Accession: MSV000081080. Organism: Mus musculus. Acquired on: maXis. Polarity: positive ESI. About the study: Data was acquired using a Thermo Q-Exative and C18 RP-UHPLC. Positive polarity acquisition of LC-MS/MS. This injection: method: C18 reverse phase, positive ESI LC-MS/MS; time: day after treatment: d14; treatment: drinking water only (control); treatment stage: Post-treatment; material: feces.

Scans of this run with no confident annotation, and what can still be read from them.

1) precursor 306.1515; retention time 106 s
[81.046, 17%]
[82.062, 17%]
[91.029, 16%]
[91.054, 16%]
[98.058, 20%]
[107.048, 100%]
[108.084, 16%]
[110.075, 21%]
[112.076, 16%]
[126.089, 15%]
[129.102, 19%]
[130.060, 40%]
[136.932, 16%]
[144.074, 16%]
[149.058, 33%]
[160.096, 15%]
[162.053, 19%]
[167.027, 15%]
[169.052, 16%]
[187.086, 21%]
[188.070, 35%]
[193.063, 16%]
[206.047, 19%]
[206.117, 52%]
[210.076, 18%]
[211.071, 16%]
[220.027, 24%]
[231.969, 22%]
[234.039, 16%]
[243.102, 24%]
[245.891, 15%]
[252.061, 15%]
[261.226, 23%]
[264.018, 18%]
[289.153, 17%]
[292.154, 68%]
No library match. No confident formula. Precursor loses C6H12O6 to 126.089. Small ions: 112.076 C6H10NO+, 91.054 C7H7+.

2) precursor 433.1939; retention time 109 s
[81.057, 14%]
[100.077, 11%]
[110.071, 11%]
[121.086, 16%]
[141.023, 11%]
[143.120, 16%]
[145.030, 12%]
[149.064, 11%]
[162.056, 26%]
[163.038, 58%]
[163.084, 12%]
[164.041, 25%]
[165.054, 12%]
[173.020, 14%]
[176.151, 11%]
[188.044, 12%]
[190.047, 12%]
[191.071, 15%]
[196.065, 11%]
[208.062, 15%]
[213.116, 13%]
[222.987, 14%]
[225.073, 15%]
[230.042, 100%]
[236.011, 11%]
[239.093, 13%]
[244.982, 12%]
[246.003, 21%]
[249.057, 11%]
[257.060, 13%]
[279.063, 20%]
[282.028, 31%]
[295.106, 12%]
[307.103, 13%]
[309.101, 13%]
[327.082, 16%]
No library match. No confident formula. Small ions: 121.086 C5H13O3+, 100.077 C5H10NO+.

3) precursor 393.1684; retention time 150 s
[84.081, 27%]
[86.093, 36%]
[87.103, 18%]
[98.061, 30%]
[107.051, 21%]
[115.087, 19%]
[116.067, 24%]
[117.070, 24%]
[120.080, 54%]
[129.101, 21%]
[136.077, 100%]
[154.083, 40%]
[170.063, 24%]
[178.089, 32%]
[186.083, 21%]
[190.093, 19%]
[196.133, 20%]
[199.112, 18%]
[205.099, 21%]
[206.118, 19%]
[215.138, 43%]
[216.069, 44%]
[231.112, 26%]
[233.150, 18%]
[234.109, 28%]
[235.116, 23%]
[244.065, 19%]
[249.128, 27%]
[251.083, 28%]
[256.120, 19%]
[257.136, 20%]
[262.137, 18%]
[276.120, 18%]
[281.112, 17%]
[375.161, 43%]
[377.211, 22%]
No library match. No confident formula. Small ions: 136.077 C8H10NO+, 120.080 C8H10N+, 117.070 C9H9+, 115.087 C5H11N2O+, 84.081 C5H10N+.

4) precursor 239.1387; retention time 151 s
[91.054, 10%] [C7H7+ (C5H12N2O3 lost)]
[93.069, 8%] [C7H9+ (C5H10N2O3 lost)]
[103.055, 13%] [C8H7+ (C4H12N2O3 lost)]
[104.047, 10%]
[106.065, 22%] [C7H8N+ (C5H11NO3 lost)]
[107.060, 11%] [C6H7N2+ (C6H12O3 lost)]
[108.062, 7%]
[117.073, 9%]
[119.059, 68%]
[124.028, 7%]
[128.049, 7%] [C9H6N+ (C3H13NO3 lost)]
[132.049, 8%]
[133.076, 29%] [C8H9N2+ (C4H10O3 lost)]
[134.078, 8%]
[138.068, 7%]
[146.060, 26%] [C9H8NO+ (C3H11NO2 lost)]
[148.045, 8%]
[148.115, 11%]
[170.117, 7%] [C9H16NO2+ (C3H3NO lost)]
[175.122, 100%] [C11H15N2+ (CH2O2 + H2O lost)]
[176.126, 29%]
[181.109, 7%]
[184.003, 8%]
[187.120, 7%]
[189.106, 11%]
[192.032, 7%]
[193.099, 9%]
[201.994, 11%]
[202.021, 12%]
[206.118, 7%]
[220.026, 9%]
[221.129, 29%] [C12H17N2O2+ (H2O lost)]
[221.980, 8%]
[222.134, 8%]
[223.083, 8%]
[230.013, 9%]
Likely formula C12H18N2O3 ([M+H]+, ion C12H19N2O3+).

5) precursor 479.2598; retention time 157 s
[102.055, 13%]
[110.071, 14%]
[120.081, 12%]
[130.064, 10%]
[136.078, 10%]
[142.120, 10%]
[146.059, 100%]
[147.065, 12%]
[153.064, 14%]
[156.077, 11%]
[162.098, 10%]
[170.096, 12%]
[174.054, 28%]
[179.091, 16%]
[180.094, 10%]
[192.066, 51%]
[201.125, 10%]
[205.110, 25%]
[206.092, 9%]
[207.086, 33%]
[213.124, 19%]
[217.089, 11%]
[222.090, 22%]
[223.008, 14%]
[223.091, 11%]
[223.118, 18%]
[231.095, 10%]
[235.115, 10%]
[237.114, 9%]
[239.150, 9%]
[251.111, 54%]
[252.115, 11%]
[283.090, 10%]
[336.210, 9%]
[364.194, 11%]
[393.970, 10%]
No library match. No confident formula. Small ions: 170.096 C12H12N+, 120.081 C8H10N+, 102.055 C4H8NO2+.

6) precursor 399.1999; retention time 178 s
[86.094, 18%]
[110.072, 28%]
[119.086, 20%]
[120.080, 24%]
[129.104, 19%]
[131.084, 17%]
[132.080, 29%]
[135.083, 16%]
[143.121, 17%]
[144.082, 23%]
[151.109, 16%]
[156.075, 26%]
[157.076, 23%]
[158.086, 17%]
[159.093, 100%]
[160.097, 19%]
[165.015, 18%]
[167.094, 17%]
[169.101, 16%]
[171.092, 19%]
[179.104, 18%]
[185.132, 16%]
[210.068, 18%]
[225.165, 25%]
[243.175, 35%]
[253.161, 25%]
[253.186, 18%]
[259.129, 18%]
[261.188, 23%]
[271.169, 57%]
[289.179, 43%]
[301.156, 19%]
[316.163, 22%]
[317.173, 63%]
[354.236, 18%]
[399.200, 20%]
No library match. No confident formula. Small ions: 169.101 C13H13+, 157.076 C10H9N2+, 144.082 C10H10N+, 120.080 C8H10N+, 119.086 C9H11+.

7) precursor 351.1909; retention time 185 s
[86.095, 9%] [C5H12N+]
[105.068, 14%]
[107.052, 7%]
[119.072, 25%] [C8H9N+•]
[120.077, 10%]
[128.063, 6%]
[129.069, 14%] [C10H9+]
[129.100, 10%]
[132.082, 6%]
[137.059, 6%] [C8H9O2+]
[144.082, 8%]
[146.096, 100%] [C10H12N+]
[147.100, 17%]
[159.112, 6%] [C7H15N2O2+ (C11H12O3 lost)]
[160.050, 7%]
[168.063, 13%]
[172.054, 6%]
[179.119, 5%]
[182.083, 7%]
[187.083, 7%]
[192.102, 97%] [C11H14NO2+ (C7H13NO3 lost)]
[193.105, 11%]
[213.164, 6%] [C16H21+ (C2H6N2O5 lost)]
[221.080, 6%] [C12H13O4+ (C6H14N2O lost)]
[225.087, 8%] [C10H13N2O4+ (C8H14O lost)]
[235.109, 6%] [C12H15N2O3+ (C6H12O2 lost)]
[239.100, 28%]
[239.153, 7%] [C16H19N2+ (C2H8O5 lost)]
[242.148, 6%]
[248.137, 9%]
[257.087, 6%]
[264.170, 7%]
[304.165, 17%]
[305.127, 7%]
[305.184, 7%] [C17H25N2O3+ (CH2O2 lost)]
[322.130, 6%]
Ion formula probably C18H27N2O5+.

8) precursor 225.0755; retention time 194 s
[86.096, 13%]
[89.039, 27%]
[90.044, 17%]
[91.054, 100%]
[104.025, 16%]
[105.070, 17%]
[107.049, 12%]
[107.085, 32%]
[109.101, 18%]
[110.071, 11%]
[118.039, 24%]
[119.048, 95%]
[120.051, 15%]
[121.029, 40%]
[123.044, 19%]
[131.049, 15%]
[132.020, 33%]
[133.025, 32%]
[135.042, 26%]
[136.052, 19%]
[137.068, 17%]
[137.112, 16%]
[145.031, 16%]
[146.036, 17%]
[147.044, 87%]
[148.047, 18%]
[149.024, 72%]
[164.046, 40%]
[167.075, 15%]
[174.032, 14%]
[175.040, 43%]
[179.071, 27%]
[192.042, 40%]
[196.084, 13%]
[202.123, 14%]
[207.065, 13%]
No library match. No confident formula. Precursor loses H2O to 207.065, CH2O2 to 179.071. Small ions: 110.071 C5H8N3+, 107.085 C8H11+, 105.070 C8H9+, 91.054 C7H7+, 89.039 C7H5+.

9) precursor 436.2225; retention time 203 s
[107.046, 12%] [C2H7N2O3+]
[110.070, 10%] [C5H8N3+]
[119.050, 15%]
[120.079, 33%]
[132.079, 18%]
[146.034, 21%] [C7H4N3O+]
[147.044, 100%] [C9H7O2+]
[148.047, 17%]
[155.117, 11%] [C8H15N2O+]
[156.078, 12%] [C6H10N3O2+]
[199.107, 10%] [C9H15N2O3+]
[203.095, 12%] [C12H13NO2+•]
[203.121, 10%]
[204.102, 100%] [C12H14NO2+]
[206.122, 12%]
[218.080, 13%] [C12H12NO3+]
[243.136, 11%]
[263.071, 13%] [C17H11O3+ (C8H19N3O lost)]
[265.085, 18%] [C17H13O3+ (C8H17N3O lost)]
[275.172, 27%]
[276.178, 12%]
[290.082, 15%] [C18H12NO3+ (C7H18N2O lost)]
[291.065, 48%] [C18H11O4+ (C7H19N3 lost)]
[292.066, 21%]
[292.201, 51%]
[293.082, 12%] [C18H13O4+ (C7H17N3 lost)]
[313.188, 10%]
[320.129, 13%] [C20H18NO3+ (C5H12N2O lost)]
[348.122, 94%] [C21H18NO4+ (C4H12N2 lost)]
[349.127, 24%]
[362.140, 13%] [C22H20NO4+ (C3H10N2 lost)]
[363.199, 17%]
[378.060, 11%]
[418.213, 19%] [C25H28N3O3+ (H2O lost)]
[419.192, 47%]
[436.222, 45%] [C25H30N3O4+ (precursor)]
Likely formula C25H29N3O4 ([M+H]+, ion C25H30N3O4+).
Structure candidates for C25H29N3O4 [M+H]+, most likely first: Cadabicine, O=C1C=Cc2ccc(O)c(c2)Oc2ccc(cc2)C=CC(=O)NCCCNCCCCN1 (0.31) | O=C1C=Cc2ccc(cc2)Oc2cc(ccc2O)C=CC(=O)NCCCNCCCCN1 (in silico) (0.10) | other (0.59)

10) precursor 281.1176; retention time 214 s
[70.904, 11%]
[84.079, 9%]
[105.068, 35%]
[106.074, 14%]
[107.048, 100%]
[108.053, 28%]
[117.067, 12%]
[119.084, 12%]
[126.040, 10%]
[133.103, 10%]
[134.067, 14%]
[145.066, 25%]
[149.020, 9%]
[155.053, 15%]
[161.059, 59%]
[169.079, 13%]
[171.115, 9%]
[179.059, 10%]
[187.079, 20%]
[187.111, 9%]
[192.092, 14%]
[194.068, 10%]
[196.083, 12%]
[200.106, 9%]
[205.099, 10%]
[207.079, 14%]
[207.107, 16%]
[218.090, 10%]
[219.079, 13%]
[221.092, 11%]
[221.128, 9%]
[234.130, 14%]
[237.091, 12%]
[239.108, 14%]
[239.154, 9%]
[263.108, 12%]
Ion formula probably C18H17O3+.

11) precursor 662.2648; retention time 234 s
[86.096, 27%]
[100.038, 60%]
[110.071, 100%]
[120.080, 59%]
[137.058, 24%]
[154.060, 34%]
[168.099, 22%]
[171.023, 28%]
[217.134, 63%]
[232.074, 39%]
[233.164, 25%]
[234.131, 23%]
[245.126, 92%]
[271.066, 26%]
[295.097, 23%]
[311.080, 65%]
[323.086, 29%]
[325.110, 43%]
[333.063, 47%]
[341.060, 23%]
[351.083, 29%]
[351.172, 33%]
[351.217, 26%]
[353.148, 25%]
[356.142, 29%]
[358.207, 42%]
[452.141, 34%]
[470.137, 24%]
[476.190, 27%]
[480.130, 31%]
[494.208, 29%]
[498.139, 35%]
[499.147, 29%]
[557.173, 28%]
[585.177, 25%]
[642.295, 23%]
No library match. No confident formula. Small ions: 120.080 C8H10N+, 86.096 C5H12N+.

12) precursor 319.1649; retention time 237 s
[91.056, 9%]
[93.070, 17%] [C7H9+]
[105.070, 12%] [C8H9+]
[106.063, 28%]
[107.049, 14%] [C7H7O+]
[107.086, 13%] [C8H11+]
[108.079, 10%]
[115.055, 10%] [C9H7+]
[120.081, 14%] [C8H10N+ (C9H13NO4 lost)]
[124.074, 16%]
[126.091, 12%] [C7H12NO+ (C10H11NO3 lost)]
[132.081, 15%] [C9H10N+ (C8H13NO4 lost)]
[133.063, 13%]
[133.101, 14%] [C10H13+ (C7H10N2O4 lost)]
[134.060, 55%] [C8H8NO+ (C9H15NO3 lost)]
[135.067, 10%]
[136.076, 12%] [C8H10NO+ (C9H13NO3 lost)]
[145.064, 11%] [C10H9O+ (C7H14N2O3 lost)]
[147.120, 11%]
[148.075, 100%] [C9H10NO+ (C8H13NO3 lost)]
[149.081, 14%]
[150.089, 9%]
[153.087, 9%] [C4H13N2O4+ (C13H10 lost)]
[159.084, 11%]
[159.118, 11%]
[161.095, 11%] [C11H13O+ (C6H10N2O3 lost)]
[166.087, 78%] [C9H12NO2+ (C8H11NO2 lost)]
[176.070, 46%] [C10H10NO2+ (C7H13NO2 lost)]
[185.134, 8%]
[186.111, 13%] [C9H16NO3+ (C8H7NO lost)]
[187.143, 9%] [C9H19N2O2+ (C8H4O2 lost)]
[194.082, 61%] [C10H12NO3+ (C7H11NO lost)]
[201.169, 8%]
[215.178, 9%] [C16H23+ (CN2O4 lost)]
[248.086, 9%]
[255.090, 11%] [C15H13NO3+•]
Ion formula probably C17H23N2O4+.

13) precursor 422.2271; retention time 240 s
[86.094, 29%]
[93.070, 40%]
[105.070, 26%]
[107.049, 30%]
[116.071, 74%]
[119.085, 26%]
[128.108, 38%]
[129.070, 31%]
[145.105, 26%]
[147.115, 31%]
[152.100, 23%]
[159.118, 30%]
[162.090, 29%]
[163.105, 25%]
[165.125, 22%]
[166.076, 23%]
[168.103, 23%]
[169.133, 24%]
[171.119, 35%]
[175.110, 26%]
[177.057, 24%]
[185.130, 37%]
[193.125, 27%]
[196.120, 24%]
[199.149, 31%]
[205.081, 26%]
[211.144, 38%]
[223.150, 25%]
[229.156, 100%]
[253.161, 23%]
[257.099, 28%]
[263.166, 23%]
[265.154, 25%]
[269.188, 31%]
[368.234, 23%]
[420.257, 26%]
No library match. No confident formula. Small ions: 159.118 C12H15+, 129.070 C10H9+, 119.085 C9H11+, 116.071 C5H10NO2+, 105.070 C8H9+, 93.070 C7H9+.

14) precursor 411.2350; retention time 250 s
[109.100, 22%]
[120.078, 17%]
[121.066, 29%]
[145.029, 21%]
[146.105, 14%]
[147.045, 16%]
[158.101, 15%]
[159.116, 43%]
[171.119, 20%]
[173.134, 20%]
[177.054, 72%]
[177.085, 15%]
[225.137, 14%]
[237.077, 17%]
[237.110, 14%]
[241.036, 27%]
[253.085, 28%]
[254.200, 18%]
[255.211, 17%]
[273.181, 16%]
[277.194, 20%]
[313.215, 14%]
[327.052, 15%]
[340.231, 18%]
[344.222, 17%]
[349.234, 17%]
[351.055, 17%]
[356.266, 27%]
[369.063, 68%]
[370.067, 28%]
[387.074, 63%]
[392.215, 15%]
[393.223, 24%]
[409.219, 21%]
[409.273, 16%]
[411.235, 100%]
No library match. No confident formula. Precursor loses H2O to 393.223. Small ions: 159.116 C12H15+, 121.066 C8H9O+.

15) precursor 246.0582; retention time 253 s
[56.944, 5%]
[82.980, 6%]
[85.085, 5%]
[91.058, 6%]
[94.028, 5%] [C5H4NO+ (C8H8OS lost)]
[103.056, 7%]
[107.048, 5%] [C7H7O+ (C6H5NOS lost)]
[111.081, 5%]
[114.017, 5%]
[115.052, 5%]
[129.071, 6%]
[143.078, 6%]
[157.067, 5%]
[159.026, 11%] [C10H7S+ (C3H5NO2 lost)]
[161.079, 5%]
[162.090, 5%]
[165.034, 5%]
[166.065, 10%] [C12H8N+ (CH4O2S lost)]
[167.073, 16%] [C12H9N+•]
[170.091, 5%]
[182.061, 24%]
[183.076, 7%]
[183.939, 5%]
[184.076, 8%] [C12H10NO+ (CH2OS lost)]
[185.083, 11%] [C12H11NO+•]
[191.151, 5%]
[194.062, 16%]
[195.062, 10%]
[200.052, 11%] [C12H10NS+ (CH2O2 lost)]
[201.038, 7%]
[202.050, 6%]
[212.071, 8%] [C13H10NO2+ (H2S lost)]
[228.048, 100%] [C13H10NOS+ (H2O lost)]
[229.050, 22%]
[230.045, 11%]
[231.033, 6%]
Likely formula C13H11NO2S ([M+H]+, ion C13H12NO2S+).
Structure candidates for C13H11NO2S [M+H]+, most likely first: 2-(2-sulfanylanilino)benzoic acid, O=C(O)c1ccccc1Nc1ccccc1S (0.23) | other (0.77)

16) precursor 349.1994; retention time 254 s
[91.054, 16%] [C7H7+]
[107.086, 24%] [C8H11+]
[109.101, 20%] [C8H13+]
[121.103, 19%]
[135.080, 17%] [C9H11O+]
[149.094, 18%]
[155.085, 26%] [C12H11+ (C8H18O5 lost)]
[157.102, 15%] [C12H13+ (C8H16O5 lost)]
[159.116, 14%] [C12H15+ (C8H14O5 lost)]
[169.099, 16%]
[173.080, 14%] [C8H13O4+ (C12H16O lost)]
[175.109, 16%]
[183.118, 26%] [C14H15+ (C6H14O5 lost)]
[185.131, 15%] [C14H17+ (C6H12O5 lost)]
[187.147, 14%] [C14H19+ (C6H10O5 lost)]
[191.106, 14%] [C12H15O2+ (C8H14O3 lost)]
[197.130, 20%]
[199.147, 23%] [C15H19+ (C5H10O5 lost)]
[207.098, 26%]
[211.145, 49%]
[212.149, 19%]
[213.166, 22%]
[215.178, 29%] [C16H23+ (C4H6O5 lost)]
[217.082, 15%]
[227.179, 29%] [C17H23+ (C3H6O5 lost)]
[229.194, 67%] [C17H25+ (C3H4O5 lost)]
[233.120, 15%]
[239.177, 75%]
[257.190, 77%] [C18H25O+ (C2H4O4 lost)]
[267.169, 16%]
[273.186, 19%] [C18H25O2+ (C2H4O3 lost)]
[285.185, 100%] [C19H25O2+ (CH2O2 + H2O lost)]
[286.186, 17%]
[303.193, 69%]
[304.202, 18%] [C19H28O3+•]
[349.204, 16%] [C20H29O5+ (precursor)]
Likely formula C20H28O5 ([M+H]+, ion C20H29O5+).
Structure candidates for C20H28O5 [M+H]+, most likely first: Gibberellin A53, C=C1CC23CC1(O)CCC2C1(C)CCCC(C)(C(=O)O)C1C3C(=O)O (0.14) | C=C1CC23CC1CCC2C1(CO)CCCC(C)(C(=O)O)C1C3C(=O)O (0.13) | Gibberellin A14, C=C1CC23CC1CCC2C1(C)CCC(O)C(C)(C(=O)O)C1C3C(=O)O (0.08) | C=C1CC23CC1CCC2C1(C)CCCC(C)(C(=O)O)C1(O)C3C(=O)O (0.04) | other (0.61)
